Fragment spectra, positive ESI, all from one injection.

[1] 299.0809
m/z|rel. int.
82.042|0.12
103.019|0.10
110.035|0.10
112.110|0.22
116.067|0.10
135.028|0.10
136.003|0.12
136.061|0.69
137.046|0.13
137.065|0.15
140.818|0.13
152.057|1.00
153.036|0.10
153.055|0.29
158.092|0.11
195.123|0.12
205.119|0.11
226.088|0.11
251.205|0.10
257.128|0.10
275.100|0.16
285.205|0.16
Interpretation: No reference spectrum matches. Ranked ion formulas (unconfirmed): C11H15N4O4S+ 0.25. Small ions: 112.110 C7H14N+. Retention time: 2.6 min.

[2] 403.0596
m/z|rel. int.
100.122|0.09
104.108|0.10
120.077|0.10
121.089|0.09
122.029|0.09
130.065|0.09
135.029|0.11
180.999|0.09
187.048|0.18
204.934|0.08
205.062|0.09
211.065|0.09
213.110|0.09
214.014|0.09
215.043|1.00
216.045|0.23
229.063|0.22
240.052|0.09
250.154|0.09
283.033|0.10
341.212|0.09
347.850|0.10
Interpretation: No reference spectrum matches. Ranked ion formulas (unconfirmed): C18H15N2O7S+ 0.13. Small ions: 130.065 C9H8N+, 104.108 C5H14NO+. Retention time: 3.7 min.

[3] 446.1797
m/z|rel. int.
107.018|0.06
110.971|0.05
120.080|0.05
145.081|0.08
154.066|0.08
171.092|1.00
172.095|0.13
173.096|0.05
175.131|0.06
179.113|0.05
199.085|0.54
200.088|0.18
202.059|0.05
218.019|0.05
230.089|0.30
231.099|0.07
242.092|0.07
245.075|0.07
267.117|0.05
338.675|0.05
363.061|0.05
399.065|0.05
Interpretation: Tentatively Fumiquinazoline a, CC1NC2N(C1=O)c1ccccc1C2(O)CC1C(O)=NC(C)c2nc3ccccc3c(=O)n21 (C24H23N5O4, [M+H]+). Class: Diazanaphthalenes. (p = 0.63). Retention time: 4.2 min.
Peaks:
- 267.117 C21H15+
- 242.092 C13H12N3O2+
- 230.089 C7H12N5O4+
- 199.085 C12H11N2O+
- 171.092 C11H11N2+
- 154.066 C11H8N+
- 120.080 C8H10N+
Chance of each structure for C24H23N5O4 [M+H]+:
- 63% Fumiquinazoline a, CC1NC2N(C1=O)c1ccccc1C2(O)CC1C(O)=NC(C)c2nc3ccccc3c(=O)n21
- 10% CC1=NC(O)C(CC2(O)c3ccccc3N3C(=O)C(C)NC32)n2c1nc1ccccc1c2=O
- 27% something else

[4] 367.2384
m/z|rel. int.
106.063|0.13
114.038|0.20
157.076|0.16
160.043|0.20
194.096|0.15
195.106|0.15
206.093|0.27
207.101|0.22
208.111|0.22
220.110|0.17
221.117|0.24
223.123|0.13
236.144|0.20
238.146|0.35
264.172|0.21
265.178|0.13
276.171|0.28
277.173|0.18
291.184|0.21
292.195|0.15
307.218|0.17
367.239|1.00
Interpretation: Tentatively Fumigaclavine C, C=CC(C)(C)c1[nH]c2cccc3c2c1CC1C3C(OC(C)=O)C(C)CN1C (C23H30N2O2, [M+H]+). Retention time: 4.5 min.

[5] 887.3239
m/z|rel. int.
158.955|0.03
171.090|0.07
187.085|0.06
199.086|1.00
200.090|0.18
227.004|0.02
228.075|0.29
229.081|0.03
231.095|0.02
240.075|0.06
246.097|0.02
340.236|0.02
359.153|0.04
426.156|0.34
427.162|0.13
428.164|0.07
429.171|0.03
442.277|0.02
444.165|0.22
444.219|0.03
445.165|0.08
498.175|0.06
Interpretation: Best ion formula, uncertain: C48H43N10O8+. This ion alone may not settle the call. (p = 0.69). Retention time: 5.0 min.
Peaks:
- 199.086 C12H11N2O+
- 171.090 C11H11N2+

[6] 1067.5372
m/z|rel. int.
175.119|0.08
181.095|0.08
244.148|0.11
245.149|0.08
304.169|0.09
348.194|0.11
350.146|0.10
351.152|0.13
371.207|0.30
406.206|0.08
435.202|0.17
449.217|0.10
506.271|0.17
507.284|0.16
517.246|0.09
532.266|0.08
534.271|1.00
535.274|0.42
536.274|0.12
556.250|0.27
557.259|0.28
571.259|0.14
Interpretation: Best ion formula, uncertain: C58H71N10O10+. This ion alone may not settle the call. Much of the strong signal is not assigned to this ion. Retention time: 5.4 min.

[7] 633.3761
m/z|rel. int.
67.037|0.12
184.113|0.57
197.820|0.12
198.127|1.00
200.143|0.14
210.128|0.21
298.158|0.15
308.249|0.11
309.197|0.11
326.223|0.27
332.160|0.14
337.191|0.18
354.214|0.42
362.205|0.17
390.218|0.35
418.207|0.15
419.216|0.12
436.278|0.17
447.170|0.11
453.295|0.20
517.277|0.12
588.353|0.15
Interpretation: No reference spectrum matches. No confident formula. Neutral losses: CH3NO to 588.353. Retention time: 6.4 min.

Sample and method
Species named by the depositors: Homo sapiens
Instrument: maXis
Preparation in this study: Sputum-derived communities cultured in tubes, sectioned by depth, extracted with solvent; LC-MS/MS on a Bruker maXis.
Material: sputum culture section
Treatment: tobramycin
Dataset: 3D WinCF Tubes
Tags: cystic fibrosis
MassIVE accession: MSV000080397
